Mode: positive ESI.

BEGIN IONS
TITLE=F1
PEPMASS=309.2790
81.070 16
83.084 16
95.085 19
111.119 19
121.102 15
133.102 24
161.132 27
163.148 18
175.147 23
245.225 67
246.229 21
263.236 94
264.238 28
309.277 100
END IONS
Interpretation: Tentatively the lipid FA 18:2 ethyl ester (C20H36O2, [M+H]+). This scan alone may not settle the call. Retention time: 703 s.
Peaks:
- m/z 81.070 C6H9+
- m/z 95.085 C7H11+
- m/z 161.132 C12H17+
- m/z 245.225 C18H29+
- m/z 263.236 C18H31O+
- m/z 309.277 C20H37O2+ (precursor)

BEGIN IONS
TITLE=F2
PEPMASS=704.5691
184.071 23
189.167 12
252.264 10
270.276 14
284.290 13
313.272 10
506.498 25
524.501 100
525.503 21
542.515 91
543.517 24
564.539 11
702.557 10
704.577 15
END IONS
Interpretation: Mass differences fit C6H10O5 to 542.515. Retention time: 703 s.

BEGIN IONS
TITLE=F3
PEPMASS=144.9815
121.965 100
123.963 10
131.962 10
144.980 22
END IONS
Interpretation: Reads as inorganic or metal-containing ion. Retention time: 703 s.

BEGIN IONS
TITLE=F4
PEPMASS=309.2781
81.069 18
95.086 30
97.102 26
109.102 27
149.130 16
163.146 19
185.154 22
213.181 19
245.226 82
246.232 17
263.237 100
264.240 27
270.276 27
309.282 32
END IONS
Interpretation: Ion formula C20H37O2+; adduct and structure open. This scan alone may not settle the call. Retention time: 704 s.

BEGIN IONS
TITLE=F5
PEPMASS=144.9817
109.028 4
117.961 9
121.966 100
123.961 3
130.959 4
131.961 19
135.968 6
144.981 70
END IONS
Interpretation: Reads as inorganic or metal-containing ion. Retention time: 704 s.

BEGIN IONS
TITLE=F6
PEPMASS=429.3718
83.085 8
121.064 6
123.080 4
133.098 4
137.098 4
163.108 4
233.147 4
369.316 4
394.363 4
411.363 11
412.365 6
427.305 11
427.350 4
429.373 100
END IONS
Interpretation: Ion formula probably C29H49O2+. Retention time: 705 s.

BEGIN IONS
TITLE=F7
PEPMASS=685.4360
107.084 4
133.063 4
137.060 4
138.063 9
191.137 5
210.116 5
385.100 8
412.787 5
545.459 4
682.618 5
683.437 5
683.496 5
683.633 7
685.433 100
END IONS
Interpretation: Ion formula probably C42H63NaO4P+. Another ion of the same compound would help confirm this. Retention time: 706 s.

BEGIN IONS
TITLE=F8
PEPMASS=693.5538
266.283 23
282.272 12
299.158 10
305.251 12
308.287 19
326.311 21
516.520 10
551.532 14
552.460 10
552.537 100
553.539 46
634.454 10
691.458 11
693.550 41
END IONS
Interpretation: Tentatively the lipid PE-Cer 35:0;O3 (C37H77N2O7P, [M+H]+). This scan alone may not settle the call. Retention time: 706 s.
Peaks:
- m/z 266.283 C18H36N+
- m/z 693.550 C37H78N2O7P+ (precursor)

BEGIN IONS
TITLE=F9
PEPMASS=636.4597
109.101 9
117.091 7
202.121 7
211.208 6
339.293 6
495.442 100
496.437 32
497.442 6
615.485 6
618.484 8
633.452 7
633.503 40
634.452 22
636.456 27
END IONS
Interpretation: Ion formula C33H67NO8P+; adduct and structure open. Retention time: 707 s.

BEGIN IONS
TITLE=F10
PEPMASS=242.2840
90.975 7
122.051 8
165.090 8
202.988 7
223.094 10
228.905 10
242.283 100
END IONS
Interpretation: Ion formula probably C16H36N+. Retention time: 707 s.

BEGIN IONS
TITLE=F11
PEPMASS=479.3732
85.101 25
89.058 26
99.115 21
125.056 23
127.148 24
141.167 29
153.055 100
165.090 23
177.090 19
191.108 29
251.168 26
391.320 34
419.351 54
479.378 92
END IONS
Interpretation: Mass differences fit C2H4O2 to 419.351. Fragments with one fitting formula: 85.101 C6H13+. Retention time: 708 s.

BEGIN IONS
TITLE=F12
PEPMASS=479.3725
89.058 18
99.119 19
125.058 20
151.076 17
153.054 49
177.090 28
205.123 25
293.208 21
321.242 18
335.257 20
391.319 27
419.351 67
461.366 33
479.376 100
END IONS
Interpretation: Mass differences fit C2H4O2 to 419.351. Fragments with one fitting formula: 153.054 C8H9O3+. Retention time: 708 s.

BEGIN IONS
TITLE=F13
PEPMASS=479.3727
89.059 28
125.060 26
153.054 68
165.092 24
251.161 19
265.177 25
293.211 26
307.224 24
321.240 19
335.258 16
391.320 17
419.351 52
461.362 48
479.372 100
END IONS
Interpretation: Ion C29H51O5+, likely [M+H]+ of C29H50O5; structure open. Retention time: 709 s.

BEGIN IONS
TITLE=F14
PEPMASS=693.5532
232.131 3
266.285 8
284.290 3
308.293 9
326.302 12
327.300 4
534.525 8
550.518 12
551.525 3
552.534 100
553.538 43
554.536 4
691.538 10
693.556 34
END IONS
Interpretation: Probably PE-Cer 35:0;O3, C37H77N2O7P, as [M+H]+. Retention time: 710 s.
Peaks:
- m/z 308.293 C20H38NO+
- m/z 550.518 C35H68NO3+
- m/z 552.534 C35H70NO3+
- m/z 693.556 C37H78N2O7P+ (precursor)

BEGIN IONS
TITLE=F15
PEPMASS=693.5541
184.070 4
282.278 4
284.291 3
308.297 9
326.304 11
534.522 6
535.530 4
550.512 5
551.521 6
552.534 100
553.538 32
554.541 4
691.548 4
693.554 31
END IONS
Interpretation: Probably PE-Cer 35:0;O3, C37H77N2O7P, as [M+H]+. Retention time: 712 s.
Peaks:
- m/z 326.304 C20H40NO2+
- m/z 534.522 C35H68NO2+
- m/z 552.534 C35H70NO3+
- m/z 693.554 C37H78N2O7P+ (precursor)

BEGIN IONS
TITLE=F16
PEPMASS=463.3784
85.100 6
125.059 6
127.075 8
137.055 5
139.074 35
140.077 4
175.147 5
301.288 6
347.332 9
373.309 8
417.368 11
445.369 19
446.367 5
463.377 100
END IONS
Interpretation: Ion C29H51O4+, likely [M+H]+ of C29H50O4; structure open. This scan alone may not settle the call. Retention time: 713 s.
Ranked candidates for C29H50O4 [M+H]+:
- Alpha-Tocospiro A, CC(=O)C1(O)C(C)=C(C)C(=O)C12CCC(C)(CCCC(C)CCCC(C)CCCC(C)C)O2 0.25
- CC(=O)C12OC(C)(CCCC(C)CCCC(C)CCCC(C)C)CCC1(O)C(=O)C(C)=C2C 0.05
- CC1=C2CCC(C)(CCCC(C)CCCC(C)CCCC(C)C)OC23OC3(C)C(C)(O)C1=O 0.03
- none of these 0.67
Peaks:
- m/z 85.100 C6H13+
- m/z 125.059 C7H9O2+
- m/z 127.075 C7H11O2+
- m/z 139.074 C8H11O2+
- m/z 175.147 C13H19+
- m/z 301.288 C22H37+
- m/z 373.309 C25H41O2+
- m/z 463.377 C29H51O4+ (precursor)

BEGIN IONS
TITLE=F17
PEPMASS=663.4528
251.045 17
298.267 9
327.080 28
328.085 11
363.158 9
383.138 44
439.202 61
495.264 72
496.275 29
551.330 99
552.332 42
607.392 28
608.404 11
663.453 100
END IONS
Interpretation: Ion formula C42H64O4P+; adduct and structure open. Class: Organic phosphoric acids and derivatives. Retention time: 714 s.
Peaks:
- m/z 251.045 C12H12O4P+
- m/z 383.138 C22H24O4P+
- m/z 439.202 C26H32O4P+
- m/z 495.264 C30H40O4P+
- m/z 663.453 C42H64O4P+ (precursor)

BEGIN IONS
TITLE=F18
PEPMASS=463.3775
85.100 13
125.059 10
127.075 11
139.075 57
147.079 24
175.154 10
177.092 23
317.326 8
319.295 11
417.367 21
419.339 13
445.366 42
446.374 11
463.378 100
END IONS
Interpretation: Ion formula C29H51O4+; adduct and structure open. Retention time: 714 s.

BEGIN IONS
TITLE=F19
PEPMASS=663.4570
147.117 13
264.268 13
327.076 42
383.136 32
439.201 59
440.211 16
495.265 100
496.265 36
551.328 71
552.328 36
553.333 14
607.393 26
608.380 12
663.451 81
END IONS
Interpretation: Mass differences fit C4H8 to 607.393. Retention time: 715 s.

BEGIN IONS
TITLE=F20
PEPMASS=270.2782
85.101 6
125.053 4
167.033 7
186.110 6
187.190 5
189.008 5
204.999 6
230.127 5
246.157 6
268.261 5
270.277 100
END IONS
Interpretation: Ion formula probably C17H36NO+. This scan alone may not settle the call. Retention time: 716 s.

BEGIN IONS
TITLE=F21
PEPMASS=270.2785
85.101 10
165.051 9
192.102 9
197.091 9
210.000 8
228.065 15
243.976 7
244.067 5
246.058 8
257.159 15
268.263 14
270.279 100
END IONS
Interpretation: Ion formula probably C17H36NO+. Retention time: 718 s.

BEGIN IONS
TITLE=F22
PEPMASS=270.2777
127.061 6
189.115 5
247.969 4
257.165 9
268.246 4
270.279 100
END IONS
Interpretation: Ion formula probably C17H36NO+. This scan alone may not settle the call. Retention time: 723 s.

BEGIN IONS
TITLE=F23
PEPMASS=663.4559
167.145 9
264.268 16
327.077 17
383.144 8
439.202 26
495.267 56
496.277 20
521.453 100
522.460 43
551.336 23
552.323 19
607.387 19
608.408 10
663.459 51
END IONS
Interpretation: Candidate ion formulas, none certain: C37H63N2O8+ (score 0.15, explains 44%). Retention time: 724 s.

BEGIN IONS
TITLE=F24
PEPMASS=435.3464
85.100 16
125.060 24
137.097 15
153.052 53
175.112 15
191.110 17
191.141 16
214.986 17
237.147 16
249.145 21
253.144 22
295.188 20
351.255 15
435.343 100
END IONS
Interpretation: Ion formula probably C27H47O4+. This scan alone may not settle the call. Retention time: 725 s.

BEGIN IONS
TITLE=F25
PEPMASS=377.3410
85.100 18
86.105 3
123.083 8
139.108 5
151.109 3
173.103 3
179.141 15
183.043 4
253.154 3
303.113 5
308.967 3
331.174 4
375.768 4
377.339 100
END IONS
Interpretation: Ion formula probably C25H45O2+. This scan alone may not settle the call. Retention time: 727 s.

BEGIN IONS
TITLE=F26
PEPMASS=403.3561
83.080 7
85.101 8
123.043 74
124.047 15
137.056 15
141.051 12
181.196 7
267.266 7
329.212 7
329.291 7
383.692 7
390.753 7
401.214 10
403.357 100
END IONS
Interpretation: Ion C27H47O2+, likely [M+H]+ of C27H46O2; structure open. Retention time: 734 s.
Ranked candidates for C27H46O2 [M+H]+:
- 5-((Z)-henicos-14-en-1-yl)resorcinol, CCCCCCC=CCCCCCCCCCCCCCc1cc(O)cc(O)c1 0.14
- 5-[(Z)-henicos-8-enyl]benzene-1,3-diol, CCCCCCCCCCCCC=CCCCCCCCc1cc(O)cc(O)c1 0.03
- none of these 0.83
Peaks:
- m/z 85.101 C6H13+
- m/z 123.043 C7H7O2+
- m/z 403.357 C27H47O2+ (precursor)

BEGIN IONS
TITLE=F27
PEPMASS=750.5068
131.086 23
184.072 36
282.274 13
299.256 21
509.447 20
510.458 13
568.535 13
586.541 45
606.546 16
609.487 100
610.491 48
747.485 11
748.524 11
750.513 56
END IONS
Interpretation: Mass differences fit C2H8NO4P to 609.487. Retention time: 734 s.

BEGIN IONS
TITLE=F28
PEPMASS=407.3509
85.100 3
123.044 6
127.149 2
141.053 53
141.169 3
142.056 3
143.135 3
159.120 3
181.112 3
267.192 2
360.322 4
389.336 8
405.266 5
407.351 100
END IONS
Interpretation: Ion formula probably C26H47O3+. Retention time: 735 s.
Peaks:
- m/z 85.100 C6H13+
- m/z 141.053 C7H9O3+
- m/z 407.351 C26H47O3+ (precursor)

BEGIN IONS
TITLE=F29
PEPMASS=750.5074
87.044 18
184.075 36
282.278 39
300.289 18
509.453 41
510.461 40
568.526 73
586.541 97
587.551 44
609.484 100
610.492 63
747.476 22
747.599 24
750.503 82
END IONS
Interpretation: Ion formula probably C42H73NO8P+. This scan alone may not settle the call. Retention time: 735 s.

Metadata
Species: Mus musculus
Instrument: maXis
Study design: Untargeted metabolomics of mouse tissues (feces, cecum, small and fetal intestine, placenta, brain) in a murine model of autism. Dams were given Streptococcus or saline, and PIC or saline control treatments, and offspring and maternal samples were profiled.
Project: CalTech murine model autism study
Accession: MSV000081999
